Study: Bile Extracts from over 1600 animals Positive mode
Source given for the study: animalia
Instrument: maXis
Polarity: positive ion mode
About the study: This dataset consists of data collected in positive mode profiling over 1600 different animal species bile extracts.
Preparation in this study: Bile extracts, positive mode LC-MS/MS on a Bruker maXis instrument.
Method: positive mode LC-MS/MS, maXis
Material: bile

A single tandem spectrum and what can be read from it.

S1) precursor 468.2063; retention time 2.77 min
- short (up to 8%): 108.043 [C6H6NO+], 203.112, 209.054, 256.100 [C8H18NO8+]
- medium (8 to 33%): 127.042, 129.103, 130.050 [C5H8NO3+], 136.062, 140.067, 145.074, 168.065 [C8H10NO3+], 183.068, 186.072, 187.081, 204.089
- tall (over 33%): 126.052, 138.054 [C7H8NO2+], 144.065 [C6H10NO3+]
Identity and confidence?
Ion C19H34NO12+, likely [M+H]+ of C19H33NO12; structure open. Class: Organooxygen compounds. (p = 0.80).
Chance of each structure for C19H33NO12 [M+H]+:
- CCCOC1OC(CO)C(O)C(OC2OC(CO)C(O)C(O)C2NC(C)=O)C1OC(C)=O (0.23)
- CCCOC1OC(CO)C(OC2OC(CO)C(O)C(O)C2NC(C)=O)C(O)C1OC(C)=O (0.07)
- something else (0.70)
